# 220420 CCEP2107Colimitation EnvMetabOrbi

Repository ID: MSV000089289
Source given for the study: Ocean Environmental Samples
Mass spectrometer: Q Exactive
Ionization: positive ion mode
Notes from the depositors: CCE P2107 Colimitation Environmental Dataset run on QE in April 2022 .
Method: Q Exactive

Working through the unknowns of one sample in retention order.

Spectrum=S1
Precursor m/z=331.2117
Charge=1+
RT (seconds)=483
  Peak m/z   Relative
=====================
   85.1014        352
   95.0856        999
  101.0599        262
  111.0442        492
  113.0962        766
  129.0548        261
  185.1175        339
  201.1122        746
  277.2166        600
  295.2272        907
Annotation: C17H31O6+; most likely C17H30O6 as [M+H]+. No structure assigned. This scan alone may not settle the call.

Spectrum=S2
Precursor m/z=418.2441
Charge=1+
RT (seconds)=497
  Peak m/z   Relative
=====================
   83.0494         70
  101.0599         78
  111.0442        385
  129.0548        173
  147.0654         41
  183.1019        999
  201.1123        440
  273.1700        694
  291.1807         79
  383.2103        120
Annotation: Peaks explained: 273.1700 C14H25O5+, 183.1019 C10H15O3+. [M+NH4]+ of C20H32O8; best candidate, uncertain: (AA-BD)2 cylic, O=C1CCCCC(=O)OCCCCOC(=O)CCCCC(=O)OCCCCO1.
Ranked candidates for C20H32O8 [M+NH4]+: (AA-BD)2 cylic, O=C1CCCCC(=O)OCCCCOC(=O)CCCCC(=O)OCCCCO1, p=0.63 | 1,4,13,16-tetraoxacyclotetracosane-5,12,17,24-tetrone, O=C1CCCCCCC(=O)OCCOC(=O)CCCCCCC(=O)OCCO1, p=0.05 | 1,6,13,18-tetraoxacyclotetracosane-2,5,14,17-tetrone, O=C1CCC(=O)OCCCCCCOC(=O)CCC(=O)OCCCCCCO1, p=0.05 | something else, p=0.27

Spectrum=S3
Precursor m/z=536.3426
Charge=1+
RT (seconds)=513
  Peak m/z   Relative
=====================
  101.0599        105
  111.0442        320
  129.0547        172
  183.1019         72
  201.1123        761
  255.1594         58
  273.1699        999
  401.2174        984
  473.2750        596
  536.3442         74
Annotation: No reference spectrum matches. Formula candidates: C26H50NO10+ (score 0.46, explains 84%). Low-mass fragments fit 129.0547 C6H9O3+, 111.0442 C6H7O2+, 101.0599 C5H9O2+.

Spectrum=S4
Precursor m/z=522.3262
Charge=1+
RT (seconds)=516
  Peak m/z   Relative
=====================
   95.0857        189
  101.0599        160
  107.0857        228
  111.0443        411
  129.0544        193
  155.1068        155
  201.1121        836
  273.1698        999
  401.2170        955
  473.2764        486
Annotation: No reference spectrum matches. Formula candidates: C25H48NO10+ (score 0.22, explains 90%). Low-mass fragments fit 129.0544 C6H9O3+, 111.0443 C6H7O2+, 107.0857 C8H11+, 101.0599 C5H9O2+, 95.0857 C7H11+.

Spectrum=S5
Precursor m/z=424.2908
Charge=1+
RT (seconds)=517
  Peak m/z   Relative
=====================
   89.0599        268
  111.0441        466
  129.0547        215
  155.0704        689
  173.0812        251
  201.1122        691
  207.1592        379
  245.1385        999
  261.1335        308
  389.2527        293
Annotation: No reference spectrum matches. Formula candidates: C20H42NO8+ (score 0.40, explains 81%). Mass differences fit H2O + NH3 to 389.2527. Low-mass fragments fit 173.0812 C8H13O4+, 155.0704 C8H11O3+, 129.0547 C6H9O3+, 111.0441 C6H7O2+, 89.0599 C4H9O2+.

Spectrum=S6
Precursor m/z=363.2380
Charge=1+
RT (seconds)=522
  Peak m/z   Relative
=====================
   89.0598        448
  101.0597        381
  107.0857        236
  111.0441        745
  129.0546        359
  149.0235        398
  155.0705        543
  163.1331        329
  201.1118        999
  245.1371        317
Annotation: Tentative composition C18H35O7+. Another ion of the same compound would help confirm this.

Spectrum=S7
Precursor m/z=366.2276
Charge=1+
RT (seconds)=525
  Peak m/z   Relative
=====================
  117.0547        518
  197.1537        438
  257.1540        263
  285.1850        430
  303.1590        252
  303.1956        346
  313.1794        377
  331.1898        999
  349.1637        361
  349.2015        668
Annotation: Fragment formulas: 349.2015 C20H29O5+, 313.1794 C20H25O3+, 303.1956 C19H27O3+, 285.1850 C19H25O2+, 197.1537 C12H21O2+, 117.0547 C5H9O3+. C20H32NO5+; most likely C20H28O5 as [M+NH4]+. No structure assigned.

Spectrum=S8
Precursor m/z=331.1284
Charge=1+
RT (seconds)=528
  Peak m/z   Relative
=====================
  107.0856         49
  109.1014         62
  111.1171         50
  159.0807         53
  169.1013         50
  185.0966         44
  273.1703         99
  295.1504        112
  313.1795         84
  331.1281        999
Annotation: Tentative composition C14H25ClNaO5+. Another ion of the same compound would help confirm this.

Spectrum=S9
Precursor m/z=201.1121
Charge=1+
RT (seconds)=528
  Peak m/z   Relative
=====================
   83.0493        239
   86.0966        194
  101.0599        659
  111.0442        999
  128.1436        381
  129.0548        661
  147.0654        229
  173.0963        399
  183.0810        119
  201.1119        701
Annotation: Possibly a dimer of the ion at 101.0599. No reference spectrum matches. No confident formula. Low-mass fragments fit 147.0654 C6H11O4+, 129.0548 C6H9O3+, 111.0442 C6H7O2+, 101.0599 C5H9O2+, 83.0493 C5H7O+.

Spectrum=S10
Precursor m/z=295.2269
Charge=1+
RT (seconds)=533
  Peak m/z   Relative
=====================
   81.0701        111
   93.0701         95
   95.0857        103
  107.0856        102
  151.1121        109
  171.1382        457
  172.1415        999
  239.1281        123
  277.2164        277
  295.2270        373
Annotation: Assigned ions: 277.2164 C18H29O2+, 171.1382 C10H19O2+, 81.0701 C6H9+. Composition C18H31O3+; not identified further.

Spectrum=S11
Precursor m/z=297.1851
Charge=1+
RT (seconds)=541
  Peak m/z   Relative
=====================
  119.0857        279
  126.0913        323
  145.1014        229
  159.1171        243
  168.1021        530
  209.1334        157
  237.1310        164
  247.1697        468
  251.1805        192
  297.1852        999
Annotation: Assigned ions: 247.1697 C16H23O2+, 159.1171 C12H15+, 145.1014 C11H13+, 119.0857 C9H11+. Composition C20H25O2+; not identified further.

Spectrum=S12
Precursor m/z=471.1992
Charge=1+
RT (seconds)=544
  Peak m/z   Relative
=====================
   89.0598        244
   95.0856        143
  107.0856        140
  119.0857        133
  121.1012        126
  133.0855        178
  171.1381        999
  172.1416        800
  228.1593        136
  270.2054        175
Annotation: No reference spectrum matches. No confident formula. Low-mass fragments fit 171.1381 C10H19O2+, 119.0857 C9H11+, 107.0856 C8H11+, 95.0856 C7H11+, 89.0598 C4H9O2+.

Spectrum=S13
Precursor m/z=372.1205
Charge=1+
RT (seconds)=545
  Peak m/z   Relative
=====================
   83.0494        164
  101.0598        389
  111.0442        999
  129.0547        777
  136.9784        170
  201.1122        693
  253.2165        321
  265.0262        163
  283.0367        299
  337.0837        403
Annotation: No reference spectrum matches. No confident formula. Mass differences fit H2O + NH3 to 337.0837. Low-mass fragments fit 129.0547 C6H9O3+, 111.0442 C6H7O2+, 101.0598 C5H9O2+, 83.0494 C5H7O+.

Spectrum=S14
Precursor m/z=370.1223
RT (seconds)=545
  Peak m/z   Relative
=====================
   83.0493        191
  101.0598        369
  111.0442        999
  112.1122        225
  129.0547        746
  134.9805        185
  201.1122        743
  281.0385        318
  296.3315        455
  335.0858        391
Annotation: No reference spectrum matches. No confident formula. Mass differences fit H2O + NH3 to 335.0858. Low-mass fragments fit 129.0547 C6H9O3+, 112.1122 C7H14N+, 111.0442 C6H7O2+, 101.0598 C5H9O2+, 83.0493 C5H7O+.

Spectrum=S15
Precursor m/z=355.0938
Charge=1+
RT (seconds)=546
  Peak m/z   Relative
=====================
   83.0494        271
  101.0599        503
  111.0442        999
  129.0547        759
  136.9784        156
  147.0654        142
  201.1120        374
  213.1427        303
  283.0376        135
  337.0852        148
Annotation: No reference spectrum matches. Formula candidates: C16H20O7P+ (score 0.35, explains 82%). Low-mass fragments fit 147.0654 C6H11O4+, 129.0547 C6H9O3+, 111.0442 C6H7O2+, 101.0599 C5H9O2+, 83.0494 C5H7O+.

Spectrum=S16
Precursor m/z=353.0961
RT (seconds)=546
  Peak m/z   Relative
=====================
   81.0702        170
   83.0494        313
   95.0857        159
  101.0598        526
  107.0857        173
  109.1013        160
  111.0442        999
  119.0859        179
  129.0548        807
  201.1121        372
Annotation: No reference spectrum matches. Formula candidates: C18H19ClFO4+ (score 0.27, explains 88%). Low-mass fragments fit 129.0548 C6H9O3+, 119.0859 C9H11+, 111.0442 C6H7O2+, 101.0598 C5H9O2+, 83.0494 C5H7O+.

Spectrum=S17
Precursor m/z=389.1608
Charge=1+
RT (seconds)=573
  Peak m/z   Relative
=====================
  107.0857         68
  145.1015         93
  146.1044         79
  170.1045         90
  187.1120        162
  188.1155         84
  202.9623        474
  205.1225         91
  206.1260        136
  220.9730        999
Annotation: C16H30NaO7S+; most likely C16H30O7S as [M+Na]+. No structure assigned. Likely class: Fatty Acyls. Another ion of the same compound would help confirm this.

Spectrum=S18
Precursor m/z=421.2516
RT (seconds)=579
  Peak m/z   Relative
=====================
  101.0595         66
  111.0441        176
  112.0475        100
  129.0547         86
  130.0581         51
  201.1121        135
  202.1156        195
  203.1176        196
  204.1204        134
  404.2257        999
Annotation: Likely magnesium adduct ion: MgC18H39NO8+.

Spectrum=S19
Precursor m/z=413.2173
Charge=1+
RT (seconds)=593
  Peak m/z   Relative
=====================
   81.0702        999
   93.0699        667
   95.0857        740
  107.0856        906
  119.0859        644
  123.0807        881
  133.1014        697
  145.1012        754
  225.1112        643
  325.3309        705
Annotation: Tentative composition C21H33O8+. This scan alone may not settle the call.

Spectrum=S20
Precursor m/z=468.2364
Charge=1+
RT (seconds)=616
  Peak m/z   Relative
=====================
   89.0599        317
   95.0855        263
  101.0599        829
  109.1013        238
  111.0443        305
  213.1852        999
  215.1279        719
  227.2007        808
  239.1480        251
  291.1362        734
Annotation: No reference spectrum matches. Formula candidates: C20H39NO9P+ (score 0.62, explains 96%). Under C20H39NO9P+: peaks explained: 227.2007 C14H27O2+, 213.1852 C13H25O2+, 101.0599 C5H9O2+.

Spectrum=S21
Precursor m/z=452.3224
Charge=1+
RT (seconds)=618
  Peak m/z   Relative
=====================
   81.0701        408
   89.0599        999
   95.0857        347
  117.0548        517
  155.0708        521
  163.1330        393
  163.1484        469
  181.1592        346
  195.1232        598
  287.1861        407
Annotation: [M+NH4]+ of C22H42O8; probably Bis[2-(2-butoxyethoxy)ethyl] hexandioate, CCCCOCCOCCOC(=O)CCCCC(=O)OCCOCCOCCCC or a near isomer. This scan alone may not settle the call.
Ranked candidates for C22H42O8 [M+NH4]+: Bis[2-(2-butoxyethoxy)ethyl] hexandioate, CCCCOCCOCCOC(=O)CCCCC(=O)OCCOCCOCCCC, p=0.13 | something else, p=0.87

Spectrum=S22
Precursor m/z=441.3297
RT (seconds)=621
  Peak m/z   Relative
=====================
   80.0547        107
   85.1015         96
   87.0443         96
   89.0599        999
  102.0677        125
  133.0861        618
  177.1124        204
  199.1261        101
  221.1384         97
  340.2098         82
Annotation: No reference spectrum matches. No confident formula. Low-mass fragments fit 133.0861 C6H13O3+, 89.0599 C4H9O2+, 87.0443 C4H7O2+, 85.1015 C6H13+.

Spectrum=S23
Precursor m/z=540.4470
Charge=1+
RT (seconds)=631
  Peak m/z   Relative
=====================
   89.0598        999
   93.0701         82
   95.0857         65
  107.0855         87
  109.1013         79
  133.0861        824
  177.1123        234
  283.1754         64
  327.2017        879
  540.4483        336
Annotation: Fragment formulas: 327.2017 C14H31O8+, 107.0855 C8H11+. Tentatively CCCCCCCCCCCCCCOCCOCCOCCOCCOCCOCCOCCO or a related isomer (C28H58O8, [M+NH4]+). Likely class: Organooxygen compounds.
Ranked candidates for C28H58O8 [M+NH4]+: CCCCCCCCCCCCCCOCCOCCOCCOCCOCCOCCOCCO, p=0.34 | something else, p=0.66

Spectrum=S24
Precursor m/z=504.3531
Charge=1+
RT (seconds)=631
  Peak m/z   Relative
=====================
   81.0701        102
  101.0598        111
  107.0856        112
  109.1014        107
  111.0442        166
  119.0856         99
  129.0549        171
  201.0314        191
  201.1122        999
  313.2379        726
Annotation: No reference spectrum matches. Formula candidates: C26H50NO8+ (score 0.81, explains 94%). Low-mass fragments fit 129.0549 C6H9O3+, 111.0442 C6H7O2+, 109.1014 C8H13+, 107.0856 C8H11+, 101.0598 C5H9O2+.

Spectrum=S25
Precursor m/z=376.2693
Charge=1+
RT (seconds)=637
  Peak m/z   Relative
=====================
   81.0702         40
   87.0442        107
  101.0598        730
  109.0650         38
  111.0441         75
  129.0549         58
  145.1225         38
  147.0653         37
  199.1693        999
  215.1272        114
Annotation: Peaks explained: 215.1272 C11H19O4+, 199.1693 C12H23O2+, 101.0598 C5H9O2+, 87.0442 C4H7O2+. Tentative composition C19H38NO6+.
